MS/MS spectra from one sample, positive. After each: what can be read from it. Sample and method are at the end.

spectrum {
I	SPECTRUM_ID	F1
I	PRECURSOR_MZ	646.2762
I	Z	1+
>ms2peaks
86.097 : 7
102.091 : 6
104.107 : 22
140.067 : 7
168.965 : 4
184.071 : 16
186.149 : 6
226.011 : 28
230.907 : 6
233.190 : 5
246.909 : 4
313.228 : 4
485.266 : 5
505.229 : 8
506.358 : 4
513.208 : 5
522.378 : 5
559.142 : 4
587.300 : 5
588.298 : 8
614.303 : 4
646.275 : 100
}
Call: Low-mass fragments fit 104.107 C5H14NO+, 86.097 C5H12N+. Commonly read as 104.107 (choline), though other structures fit.

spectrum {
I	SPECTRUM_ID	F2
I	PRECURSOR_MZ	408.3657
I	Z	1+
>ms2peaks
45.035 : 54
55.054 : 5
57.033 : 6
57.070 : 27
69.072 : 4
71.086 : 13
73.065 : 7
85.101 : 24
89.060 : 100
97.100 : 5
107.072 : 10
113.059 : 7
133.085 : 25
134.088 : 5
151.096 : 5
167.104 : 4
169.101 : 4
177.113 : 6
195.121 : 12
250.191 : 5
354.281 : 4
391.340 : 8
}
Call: Low-mass fragments fit 97.100 C7H13+, 89.060 C4H9O2+, 85.101 C6H13+, 71.086 C5H11+, 57.070 C4H9+, 57.033 C3H5O+, 45.035 C2H5O+. Commonly read as 89.060 (polyethylene glycol unit), though other structures fit.

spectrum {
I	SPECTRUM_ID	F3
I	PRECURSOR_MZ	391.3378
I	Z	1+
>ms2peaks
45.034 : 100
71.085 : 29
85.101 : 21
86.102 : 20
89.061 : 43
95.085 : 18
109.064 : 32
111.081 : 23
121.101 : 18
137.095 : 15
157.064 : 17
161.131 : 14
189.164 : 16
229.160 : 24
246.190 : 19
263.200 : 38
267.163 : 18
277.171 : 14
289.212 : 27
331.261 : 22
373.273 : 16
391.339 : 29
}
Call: Low-mass fragments fit 121.101 C9H13+, 89.061 C4H9O2+, 85.101 C6H13+, 71.085 C5H11+, 45.034 C2H5O+. Commonly read as 89.061 (polyethylene glycol unit), though other structures fit.

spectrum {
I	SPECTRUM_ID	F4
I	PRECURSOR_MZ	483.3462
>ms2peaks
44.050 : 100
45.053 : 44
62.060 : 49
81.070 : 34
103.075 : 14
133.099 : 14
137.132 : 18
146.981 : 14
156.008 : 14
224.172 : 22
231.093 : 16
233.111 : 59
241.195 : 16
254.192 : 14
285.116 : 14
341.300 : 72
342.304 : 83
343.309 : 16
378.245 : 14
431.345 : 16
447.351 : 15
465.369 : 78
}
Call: Low-mass fragments fit 137.132 C10H17+, 81.070 C6H9+, 62.060 C2H8NO+, 44.050 C2H6N+.

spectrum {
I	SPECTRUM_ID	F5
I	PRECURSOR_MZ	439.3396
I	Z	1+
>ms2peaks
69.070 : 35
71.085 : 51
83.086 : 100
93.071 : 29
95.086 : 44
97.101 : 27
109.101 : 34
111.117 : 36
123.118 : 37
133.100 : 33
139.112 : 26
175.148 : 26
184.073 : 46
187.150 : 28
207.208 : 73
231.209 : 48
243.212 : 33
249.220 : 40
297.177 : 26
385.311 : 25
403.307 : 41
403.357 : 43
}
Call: Low-mass fragments fit 111.117 C8H15+, 109.101 C8H13+, 97.101 C7H13+, 95.086 C7H11+, 93.071 C7H9+, 83.086 C6H11+, 71.085 C5H11+, 69.070 C5H9+.

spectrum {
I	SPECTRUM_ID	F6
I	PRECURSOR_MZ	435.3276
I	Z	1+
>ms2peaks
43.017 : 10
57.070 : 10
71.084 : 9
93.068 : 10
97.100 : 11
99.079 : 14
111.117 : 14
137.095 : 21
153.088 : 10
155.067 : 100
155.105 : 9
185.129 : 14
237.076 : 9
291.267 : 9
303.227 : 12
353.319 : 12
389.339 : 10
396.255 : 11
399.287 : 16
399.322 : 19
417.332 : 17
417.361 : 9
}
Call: Low-mass fragments fit 111.117 C8H15+, 97.100 C7H13+, 71.084 C5H11+, 57.070 C4H9+, 43.017 C2H3O+.

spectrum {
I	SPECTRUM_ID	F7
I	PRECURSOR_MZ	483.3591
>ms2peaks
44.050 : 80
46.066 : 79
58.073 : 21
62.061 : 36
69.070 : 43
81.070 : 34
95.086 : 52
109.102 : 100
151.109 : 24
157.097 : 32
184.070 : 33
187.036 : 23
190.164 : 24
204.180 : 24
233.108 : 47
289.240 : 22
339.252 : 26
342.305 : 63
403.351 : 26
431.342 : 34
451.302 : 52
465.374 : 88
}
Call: Low-mass fragments fit 109.102 C8H13+, 95.086 C7H11+, 81.070 C6H9+, 69.070 C5H9+, 62.061 C2H8NO+, 46.066 C2H8N+, 44.050 C2H6N+.

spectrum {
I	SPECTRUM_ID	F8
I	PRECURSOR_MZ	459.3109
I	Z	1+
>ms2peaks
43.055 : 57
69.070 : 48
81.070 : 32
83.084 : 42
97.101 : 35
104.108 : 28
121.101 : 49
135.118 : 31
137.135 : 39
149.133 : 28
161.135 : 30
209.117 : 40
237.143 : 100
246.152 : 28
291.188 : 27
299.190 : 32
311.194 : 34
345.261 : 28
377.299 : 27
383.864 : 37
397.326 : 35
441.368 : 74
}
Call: Low-mass fragments fit 149.133 C11H17+, 135.118 C10H15+, 121.101 C9H13+, 97.101 C7H13+, 83.084 C6H11+, 81.070 C6H9+, 69.070 C5H9+, 43.055 C3H7+.

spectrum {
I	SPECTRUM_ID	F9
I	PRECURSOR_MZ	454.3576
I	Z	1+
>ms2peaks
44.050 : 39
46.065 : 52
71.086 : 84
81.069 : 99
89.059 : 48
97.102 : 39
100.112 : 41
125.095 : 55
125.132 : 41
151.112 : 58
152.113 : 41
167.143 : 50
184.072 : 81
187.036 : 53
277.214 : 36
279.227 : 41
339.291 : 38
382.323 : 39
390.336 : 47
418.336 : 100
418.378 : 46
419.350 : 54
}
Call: Neutral losses: HCl to 418.378, 2 H2O to 418.336. Low-mass fragments fit 125.132 C9H17+, 100.112 C6H14N+, 89.059 C4H9O2+, 81.069 C6H9+, 71.086 C5H11+, 46.065 C2H8N+, 44.050 C2H6N+. Commonly read as 89.059 (polyethylene glycol unit), though other structures fit.

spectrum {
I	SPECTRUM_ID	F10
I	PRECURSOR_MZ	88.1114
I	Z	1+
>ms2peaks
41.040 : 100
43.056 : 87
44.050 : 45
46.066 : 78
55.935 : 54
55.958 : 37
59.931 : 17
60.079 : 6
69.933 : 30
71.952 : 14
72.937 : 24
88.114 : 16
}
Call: Ion formula probably C5H14N+. The call may need more than this one scan.

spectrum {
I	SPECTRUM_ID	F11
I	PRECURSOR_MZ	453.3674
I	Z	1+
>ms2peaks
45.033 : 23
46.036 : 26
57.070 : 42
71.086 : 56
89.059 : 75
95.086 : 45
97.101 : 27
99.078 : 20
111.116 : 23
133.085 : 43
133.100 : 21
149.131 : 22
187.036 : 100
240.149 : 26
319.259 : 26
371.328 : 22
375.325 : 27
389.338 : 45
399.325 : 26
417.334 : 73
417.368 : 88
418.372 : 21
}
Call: Low-mass fragments fit 133.100 C10H13+, 111.116 C8H15+, 97.101 C7H13+, 95.086 C7H11+, 89.059 C4H9O2+, 71.086 C5H11+, 57.070 C4H9+, 45.033 C2H5O+. Commonly read as 89.059 (polyethylene glycol unit), though other structures fit.

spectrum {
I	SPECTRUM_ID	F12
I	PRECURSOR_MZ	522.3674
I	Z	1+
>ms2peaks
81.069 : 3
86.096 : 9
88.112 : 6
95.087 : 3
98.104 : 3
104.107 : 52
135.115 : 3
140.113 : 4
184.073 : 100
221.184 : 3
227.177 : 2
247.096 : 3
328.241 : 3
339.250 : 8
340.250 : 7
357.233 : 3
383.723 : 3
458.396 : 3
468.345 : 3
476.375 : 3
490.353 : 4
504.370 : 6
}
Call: Low-mass fragments fit 104.107 C5H14NO+, 88.112 C5H14N+, 86.096 C5H12N+. Commonly read as 104.107 (choline), though other structures fit.

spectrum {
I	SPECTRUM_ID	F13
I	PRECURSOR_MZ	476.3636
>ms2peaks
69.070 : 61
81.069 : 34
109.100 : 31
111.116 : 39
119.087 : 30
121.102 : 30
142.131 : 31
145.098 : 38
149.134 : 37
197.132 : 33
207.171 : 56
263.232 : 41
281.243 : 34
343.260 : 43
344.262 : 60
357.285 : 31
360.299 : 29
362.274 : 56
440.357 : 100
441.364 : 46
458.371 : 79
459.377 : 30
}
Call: Low-mass fragments fit 121.102 C9H13+, 111.116 C8H15+, 81.069 C6H9+, 69.070 C5H9+.

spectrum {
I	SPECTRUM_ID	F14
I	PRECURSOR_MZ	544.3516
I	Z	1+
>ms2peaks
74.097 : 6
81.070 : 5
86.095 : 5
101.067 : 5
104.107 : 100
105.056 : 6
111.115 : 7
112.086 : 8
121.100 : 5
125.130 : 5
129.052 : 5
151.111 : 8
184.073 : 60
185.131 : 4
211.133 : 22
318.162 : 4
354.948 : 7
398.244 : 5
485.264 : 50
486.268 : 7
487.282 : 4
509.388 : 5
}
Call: Low-mass fragments fit 104.107 C5H14NO+, 74.097 C4H12N+. Commonly read as 104.107 (choline), though other structures fit.

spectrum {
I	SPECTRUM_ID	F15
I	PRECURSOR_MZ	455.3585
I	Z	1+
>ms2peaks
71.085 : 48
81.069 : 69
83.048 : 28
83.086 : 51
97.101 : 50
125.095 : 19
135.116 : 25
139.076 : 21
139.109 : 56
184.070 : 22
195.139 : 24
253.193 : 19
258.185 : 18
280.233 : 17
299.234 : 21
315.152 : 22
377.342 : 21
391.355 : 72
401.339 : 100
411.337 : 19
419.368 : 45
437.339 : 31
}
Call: Low-mass fragments fit 97.101 C7H13+, 83.086 C6H11+, 71.085 C5H11+.

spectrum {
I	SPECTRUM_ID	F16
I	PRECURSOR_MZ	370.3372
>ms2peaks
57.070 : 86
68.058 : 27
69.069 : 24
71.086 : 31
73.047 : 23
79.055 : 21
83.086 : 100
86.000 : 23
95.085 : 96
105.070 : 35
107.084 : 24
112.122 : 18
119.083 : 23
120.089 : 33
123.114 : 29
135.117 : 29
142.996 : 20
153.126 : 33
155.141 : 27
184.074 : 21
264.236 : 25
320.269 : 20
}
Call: Low-mass fragments fit 135.117 C10H15+, 105.070 C8H9+, 95.085 C7H11+, 83.086 C6H11+, 79.055 C6H7+, 71.086 C5H11+, 69.069 C5H9+, 57.070 C4H9+.

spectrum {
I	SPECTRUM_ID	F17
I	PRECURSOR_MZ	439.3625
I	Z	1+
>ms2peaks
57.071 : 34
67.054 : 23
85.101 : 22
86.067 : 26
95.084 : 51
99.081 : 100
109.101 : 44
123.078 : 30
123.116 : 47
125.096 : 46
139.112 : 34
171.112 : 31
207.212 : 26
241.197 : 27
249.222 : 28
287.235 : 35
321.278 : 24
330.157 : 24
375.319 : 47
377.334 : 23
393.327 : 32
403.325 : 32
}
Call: Low-mass fragments fit 139.112 C9H15O+, 109.101 C8H13+, 99.081 C6H11O+, 85.101 C6H13+, 67.054 C5H7+, 57.071 C4H9+.

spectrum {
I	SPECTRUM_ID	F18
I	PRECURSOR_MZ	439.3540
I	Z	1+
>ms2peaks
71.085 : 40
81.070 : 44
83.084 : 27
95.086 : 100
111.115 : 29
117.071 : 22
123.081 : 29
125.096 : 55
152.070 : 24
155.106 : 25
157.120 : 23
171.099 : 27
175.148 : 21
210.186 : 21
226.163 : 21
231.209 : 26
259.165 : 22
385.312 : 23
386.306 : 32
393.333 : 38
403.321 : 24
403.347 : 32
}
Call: Candidate ion formulas, none certain: C25H47N2O4+, score 0.52. If right, neutral C25H46N2O4, [M+H]+. Assuming C25H47N2O4+: peaks explained: 386.306 C25H40NO2+, 259.165 C12H23N2O4+, 231.209 C17H27+, 210.186 C13H24NO+, 175.148 C13H19+, 155.106 C9H15O2+, 152.070 C8H10NO2+, 125.096 C8H13O+, 123.081 C8H11O+, 117.071 C9H9+, 95.086 C7H11+, 83.084 C6H11+, 81.070 C6H9+, 71.085 C5H11+.

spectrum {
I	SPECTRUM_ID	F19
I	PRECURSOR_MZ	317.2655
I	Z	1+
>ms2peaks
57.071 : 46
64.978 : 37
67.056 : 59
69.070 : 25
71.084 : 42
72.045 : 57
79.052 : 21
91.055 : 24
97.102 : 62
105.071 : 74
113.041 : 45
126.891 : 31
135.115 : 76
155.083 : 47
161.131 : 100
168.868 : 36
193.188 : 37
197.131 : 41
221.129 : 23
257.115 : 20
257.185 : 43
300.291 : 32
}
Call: Low-mass fragments fit 105.071 C8H9+, 97.102 C7H13+, 91.055 C7H7+, 72.045 C3H6NO+, 69.070 C5H9+. Commonly read as 91.055 (benzyl or tropylium), though other structures fit.

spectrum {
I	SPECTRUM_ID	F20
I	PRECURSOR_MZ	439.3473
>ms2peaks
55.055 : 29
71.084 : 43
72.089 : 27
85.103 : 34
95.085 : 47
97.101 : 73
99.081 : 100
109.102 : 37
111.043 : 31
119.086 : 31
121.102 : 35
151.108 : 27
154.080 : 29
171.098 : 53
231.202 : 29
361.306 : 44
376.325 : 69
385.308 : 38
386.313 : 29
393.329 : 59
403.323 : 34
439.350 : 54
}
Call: Low-mass fragments fit 121.102 C9H13+, 119.086 C9H11+, 109.102 C8H13+, 99.081 C6H11O+, 97.101 C7H13+, 95.085 C7H11+, 55.055 C4H7+.

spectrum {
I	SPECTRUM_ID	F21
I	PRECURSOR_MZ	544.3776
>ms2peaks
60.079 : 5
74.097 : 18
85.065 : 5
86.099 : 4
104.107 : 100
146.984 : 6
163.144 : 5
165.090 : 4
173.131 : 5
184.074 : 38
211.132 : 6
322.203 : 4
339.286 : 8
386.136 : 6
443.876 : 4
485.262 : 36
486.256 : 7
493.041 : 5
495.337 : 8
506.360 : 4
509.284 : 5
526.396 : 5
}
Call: Low-mass fragments fit 104.107 C5H14NO+, 74.097 C4H12N+, 60.079 C3H10N+. Commonly read as 104.107 (choline), though other structures fit.

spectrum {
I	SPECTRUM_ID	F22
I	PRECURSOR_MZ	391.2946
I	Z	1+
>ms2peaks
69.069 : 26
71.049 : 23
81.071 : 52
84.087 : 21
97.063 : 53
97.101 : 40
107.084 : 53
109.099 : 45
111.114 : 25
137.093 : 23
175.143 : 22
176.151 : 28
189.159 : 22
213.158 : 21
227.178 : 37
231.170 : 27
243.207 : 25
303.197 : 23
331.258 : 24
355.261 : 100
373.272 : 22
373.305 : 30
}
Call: Low-mass fragments fit 97.101 C7H13+, 81.071 C6H9+, 69.069 C5H9+.

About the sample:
Sample origin: Homo sapiens
Acquired on: 6545 Q-TOF LC/MS
Dataset: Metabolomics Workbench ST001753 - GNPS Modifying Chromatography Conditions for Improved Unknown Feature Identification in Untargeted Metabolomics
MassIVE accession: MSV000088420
